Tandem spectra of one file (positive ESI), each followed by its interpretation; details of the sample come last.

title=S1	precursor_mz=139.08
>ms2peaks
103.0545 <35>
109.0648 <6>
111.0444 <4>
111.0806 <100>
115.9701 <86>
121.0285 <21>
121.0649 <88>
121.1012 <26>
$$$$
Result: Not annotated. Observed at 2.2 min.

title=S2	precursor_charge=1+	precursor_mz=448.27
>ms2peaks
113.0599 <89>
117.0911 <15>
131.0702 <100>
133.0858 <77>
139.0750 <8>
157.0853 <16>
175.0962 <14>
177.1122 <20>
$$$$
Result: Low-mass fragments fit 133.0858 C6H13O3+, 131.0702 C6H11O3+, 117.0911 C6H13O2+, 113.0599 C6H9O2+. Observed at 2.2 min.

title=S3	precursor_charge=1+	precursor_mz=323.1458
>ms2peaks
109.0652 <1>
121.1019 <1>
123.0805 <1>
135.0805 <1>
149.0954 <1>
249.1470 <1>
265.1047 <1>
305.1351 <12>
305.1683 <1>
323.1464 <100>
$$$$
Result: Low-mass fragments fit 135.0805 C9H11O+, 123.0805 C8H11O+, 109.0652 C7H9O+. Observed at 2.2 min.

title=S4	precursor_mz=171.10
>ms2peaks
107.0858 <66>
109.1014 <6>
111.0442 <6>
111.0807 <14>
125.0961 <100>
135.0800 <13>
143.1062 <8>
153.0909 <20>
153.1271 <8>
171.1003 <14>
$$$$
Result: Low-mass fragments fit 143.1062 C8H15O2+, 125.0961 C8H13O+, 111.0807 C7H11O+, 111.0442 C6H7O2+, 109.1014 C8H13+, 107.0858 C8H11+. Observed at 2.2 min.

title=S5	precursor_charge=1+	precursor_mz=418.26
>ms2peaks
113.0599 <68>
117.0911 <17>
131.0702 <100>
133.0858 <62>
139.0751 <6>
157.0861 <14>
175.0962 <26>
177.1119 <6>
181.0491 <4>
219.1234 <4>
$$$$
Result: Low-mass fragments fit 157.0861 C8H13O3+, 133.0858 C6H13O3+, 131.0702 C6H11O3+, 117.0911 C6H13O2+, 113.0599 C6H9O2+. Observed at 2.2 min.

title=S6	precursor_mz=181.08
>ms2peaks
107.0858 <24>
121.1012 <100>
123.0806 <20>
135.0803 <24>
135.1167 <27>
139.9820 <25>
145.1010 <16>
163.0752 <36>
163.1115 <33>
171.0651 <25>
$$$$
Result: Low-mass fragments fit 107.0858 C8H11+. Observed at 2.2 min.

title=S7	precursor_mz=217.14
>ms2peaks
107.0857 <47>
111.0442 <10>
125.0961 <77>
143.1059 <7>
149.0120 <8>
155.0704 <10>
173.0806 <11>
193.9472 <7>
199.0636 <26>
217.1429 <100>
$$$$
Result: Unknown. Observed at 2.3 min.

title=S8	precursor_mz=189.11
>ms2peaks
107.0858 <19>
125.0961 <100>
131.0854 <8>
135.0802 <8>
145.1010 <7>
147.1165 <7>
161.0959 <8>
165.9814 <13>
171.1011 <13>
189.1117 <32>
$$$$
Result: No annotation. Observed at 2.3 min.

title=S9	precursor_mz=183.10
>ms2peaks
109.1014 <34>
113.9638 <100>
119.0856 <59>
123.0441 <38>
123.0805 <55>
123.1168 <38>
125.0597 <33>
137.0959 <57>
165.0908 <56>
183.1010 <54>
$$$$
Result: Low-mass fragments fit 137.0959 C9H13O+, 125.0597 C7H9O2+, 123.1168 C9H15+, 123.0805 C8H11O+, 123.0441 C7H7O2+, 119.0856 C9H11+, 109.1014 C8H13+. Observed at 2.3 min.

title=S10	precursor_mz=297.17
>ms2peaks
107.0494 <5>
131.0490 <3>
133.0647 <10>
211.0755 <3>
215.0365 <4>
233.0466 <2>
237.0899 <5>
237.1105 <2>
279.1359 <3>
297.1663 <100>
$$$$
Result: Low-mass fragments fit 107.0494 C7H7O+. Observed at 2.3 min.

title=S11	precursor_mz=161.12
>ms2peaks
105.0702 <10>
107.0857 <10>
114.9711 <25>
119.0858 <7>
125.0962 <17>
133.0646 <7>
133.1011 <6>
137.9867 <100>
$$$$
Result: Low-mass fragments fit 133.1011 C10H13+, 119.0858 C9H11+, 107.0857 C8H11+, 105.0702 C8H9+. Observed at 2.3 min.

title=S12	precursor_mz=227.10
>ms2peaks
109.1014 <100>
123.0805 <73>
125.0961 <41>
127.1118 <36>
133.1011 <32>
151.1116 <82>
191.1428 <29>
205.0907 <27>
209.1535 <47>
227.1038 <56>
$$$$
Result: Unassigned. Observed at 2.3 min.

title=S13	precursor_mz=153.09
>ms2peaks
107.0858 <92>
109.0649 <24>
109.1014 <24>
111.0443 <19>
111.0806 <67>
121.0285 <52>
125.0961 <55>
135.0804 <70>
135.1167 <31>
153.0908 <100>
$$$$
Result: Low-mass fragments fit 135.0804 C9H11O+, 125.0961 C8H13O+, 111.0806 C7H11O+, 111.0443 C6H7O2+, 109.1014 C8H13+, 109.0649 C7H9O+, 107.0858 C8H11+. Observed at 2.3 min.

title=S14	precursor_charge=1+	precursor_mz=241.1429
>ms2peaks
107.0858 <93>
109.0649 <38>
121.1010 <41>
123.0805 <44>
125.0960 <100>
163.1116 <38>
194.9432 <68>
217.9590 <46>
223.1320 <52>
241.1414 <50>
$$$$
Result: Low-mass fragments fit 163.1116 C11H15O+, 125.0960 C8H13O+, 123.0805 C8H11O+, 109.0649 C7H9O+, 107.0858 C8H11+. Observed at 2.3 min.

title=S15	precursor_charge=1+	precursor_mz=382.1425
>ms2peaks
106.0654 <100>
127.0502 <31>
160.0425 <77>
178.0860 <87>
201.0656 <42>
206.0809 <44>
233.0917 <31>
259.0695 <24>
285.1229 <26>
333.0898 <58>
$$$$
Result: Low-mass fragments fit 127.0502 C5H7N2O2+, 106.0654 C7H8N+. Observed at 2.3 min.

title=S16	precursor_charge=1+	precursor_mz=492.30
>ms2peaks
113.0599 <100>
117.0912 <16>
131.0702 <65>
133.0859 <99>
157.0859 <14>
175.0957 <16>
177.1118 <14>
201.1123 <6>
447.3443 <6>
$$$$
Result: Low-mass fragments fit 157.0859 C8H13O3+, 133.0859 C6H13O3+, 131.0702 C6H11O3+, 117.0912 C6H13O2+, 113.0599 C6H9O2+. Observed at 2.3 min.

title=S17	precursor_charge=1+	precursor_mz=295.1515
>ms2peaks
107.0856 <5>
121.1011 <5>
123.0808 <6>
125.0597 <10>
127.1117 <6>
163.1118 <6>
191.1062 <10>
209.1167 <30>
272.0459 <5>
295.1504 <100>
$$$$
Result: Low-mass fragments fit 127.1117 C8H15O+, 125.0597 C7H9O2+, 123.0808 C8H11O+, 107.0856 C8H11+. Observed at 2.3 min.

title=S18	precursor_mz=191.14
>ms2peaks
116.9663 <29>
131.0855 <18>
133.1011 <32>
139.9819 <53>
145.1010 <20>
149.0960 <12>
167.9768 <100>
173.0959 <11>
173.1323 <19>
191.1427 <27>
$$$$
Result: Low-mass fragments fit 145.1010 C11H13+, 133.1011 C10H13+, 131.0855 C10H11+. Observed at 2.3 min.

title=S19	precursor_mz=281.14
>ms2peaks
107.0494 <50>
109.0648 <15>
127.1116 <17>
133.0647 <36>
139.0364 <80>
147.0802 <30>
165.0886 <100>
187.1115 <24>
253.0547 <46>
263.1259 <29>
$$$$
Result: Low-mass fragments fit 127.1116 C8H15O+, 109.0648 C7H9O+, 107.0494 C7H7O+. Observed at 2.3 min.

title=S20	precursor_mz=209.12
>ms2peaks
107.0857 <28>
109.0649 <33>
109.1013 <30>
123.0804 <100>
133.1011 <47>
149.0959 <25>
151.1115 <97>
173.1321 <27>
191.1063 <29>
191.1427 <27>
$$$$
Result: No confident match or formula. Observed at 2.3 min.

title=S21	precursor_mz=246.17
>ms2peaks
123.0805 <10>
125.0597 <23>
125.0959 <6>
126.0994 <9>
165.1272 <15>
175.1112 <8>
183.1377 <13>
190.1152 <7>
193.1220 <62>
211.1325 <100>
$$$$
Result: Low-mass fragments fit 125.0959 C8H13O+. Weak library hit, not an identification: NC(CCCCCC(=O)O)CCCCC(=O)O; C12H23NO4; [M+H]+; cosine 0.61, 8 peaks. Observed at 2.3 min.

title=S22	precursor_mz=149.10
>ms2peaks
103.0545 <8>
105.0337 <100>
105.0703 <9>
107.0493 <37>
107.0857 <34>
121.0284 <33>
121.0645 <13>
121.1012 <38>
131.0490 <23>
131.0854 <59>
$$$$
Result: Unassigned. Observed at 2.3 min.

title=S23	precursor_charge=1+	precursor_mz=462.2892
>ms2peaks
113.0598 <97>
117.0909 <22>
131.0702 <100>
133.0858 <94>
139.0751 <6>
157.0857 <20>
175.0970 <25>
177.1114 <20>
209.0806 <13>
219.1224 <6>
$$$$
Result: Low-mass fragments fit 157.0857 C8H13O3+, 133.0858 C6H13O3+, 131.0702 C6H11O3+, 117.0909 C6H13O2+, 113.0598 C6H9O2+. Observed at 2.3 min.

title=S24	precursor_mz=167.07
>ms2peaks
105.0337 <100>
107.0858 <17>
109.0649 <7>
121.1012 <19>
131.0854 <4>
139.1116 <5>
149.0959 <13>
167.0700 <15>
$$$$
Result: Low-mass fragments fit 109.0649 C7H9O+, 107.0858 C8H11+. Observed at 2.4 min.

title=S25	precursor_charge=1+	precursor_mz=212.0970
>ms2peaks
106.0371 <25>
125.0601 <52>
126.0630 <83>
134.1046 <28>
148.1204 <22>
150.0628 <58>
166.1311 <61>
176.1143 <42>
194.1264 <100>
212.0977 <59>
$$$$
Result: Ion formula probably C9H16NaO4+. What was isolated is the M+1 isotope of that ion. Observed at 2.4 min.

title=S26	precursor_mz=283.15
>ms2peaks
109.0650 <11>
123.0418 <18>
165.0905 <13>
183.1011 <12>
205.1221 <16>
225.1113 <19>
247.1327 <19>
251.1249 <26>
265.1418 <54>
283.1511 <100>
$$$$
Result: Unknown. Observed at 2.4 min.

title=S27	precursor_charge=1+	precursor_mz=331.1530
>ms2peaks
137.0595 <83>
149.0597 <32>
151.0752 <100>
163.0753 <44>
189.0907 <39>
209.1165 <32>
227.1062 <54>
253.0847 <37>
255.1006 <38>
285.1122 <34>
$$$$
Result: Unassigned. Observed at 2.4 min.

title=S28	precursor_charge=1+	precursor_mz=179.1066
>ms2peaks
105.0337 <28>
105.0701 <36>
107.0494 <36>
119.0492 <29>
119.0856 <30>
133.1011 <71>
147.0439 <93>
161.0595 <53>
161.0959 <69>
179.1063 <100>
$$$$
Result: Low-mass fragments fit 133.1011 C10H13+, 119.0856 C9H11+, 107.0494 C7H7O+, 105.0701 C8H9+. Observed at 2.4 min.

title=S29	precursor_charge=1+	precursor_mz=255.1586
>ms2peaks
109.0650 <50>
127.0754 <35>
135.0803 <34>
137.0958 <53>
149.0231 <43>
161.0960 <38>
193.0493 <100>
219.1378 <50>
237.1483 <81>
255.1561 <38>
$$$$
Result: Low-mass fragments fit 137.0958 C9H13O+, 135.0803 C9H11O+, 127.0754 C7H11O2+, 109.0650 C7H9O+. Observed at 2.4 min.

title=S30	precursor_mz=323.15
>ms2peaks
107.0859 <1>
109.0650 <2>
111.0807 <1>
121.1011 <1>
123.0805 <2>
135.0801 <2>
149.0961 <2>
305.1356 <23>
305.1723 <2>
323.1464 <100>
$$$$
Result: Low-mass fragments fit 149.0961 C10H13O+, 135.0801 C9H11O+, 123.0805 C8H11O+, 111.0807 C7H11O+, 109.0650 C7H9O+, 107.0859 C8H11+. Observed at 2.4 min.

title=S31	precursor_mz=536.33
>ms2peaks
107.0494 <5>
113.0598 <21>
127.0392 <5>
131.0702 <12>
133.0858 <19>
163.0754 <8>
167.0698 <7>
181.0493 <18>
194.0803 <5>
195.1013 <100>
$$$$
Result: Low-mass fragments fit 133.0858 C6H13O3+, 131.0702 C6H11O3+, 113.0598 C6H9O2+, 107.0494 C7H7O+. Observed at 2.4 min.

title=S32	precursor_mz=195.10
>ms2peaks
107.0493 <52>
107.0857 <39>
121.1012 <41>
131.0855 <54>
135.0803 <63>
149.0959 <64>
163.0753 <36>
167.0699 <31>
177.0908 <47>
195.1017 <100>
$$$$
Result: Low-mass fragments fit 149.0959 C10H13O+, 135.0803 C9H11O+, 131.0855 C10H11+, 107.0857 C8H11+, 107.0493 C7H7O+. Observed at 2.5 min.

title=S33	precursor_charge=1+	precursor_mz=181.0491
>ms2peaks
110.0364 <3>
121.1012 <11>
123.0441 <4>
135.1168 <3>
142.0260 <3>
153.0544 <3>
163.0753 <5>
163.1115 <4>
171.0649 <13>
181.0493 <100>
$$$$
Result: Low-mass fragments fit 153.0544 C8H9O3+, 123.0441 C7H7O2+. Observed at 2.5 min.

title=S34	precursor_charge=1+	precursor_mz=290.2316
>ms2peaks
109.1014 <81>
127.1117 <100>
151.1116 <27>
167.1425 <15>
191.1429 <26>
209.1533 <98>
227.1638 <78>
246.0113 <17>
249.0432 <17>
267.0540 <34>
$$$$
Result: Low-mass fragments fit 127.1117 C8H15O+. Observed at 2.5 min.

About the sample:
Listed for the study as a whole: Homo sapiens, Felis catus
MS platform: qExactive
This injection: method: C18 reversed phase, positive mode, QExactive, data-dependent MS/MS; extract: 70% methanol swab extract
Title: Fermentation Festival Samples GNPS
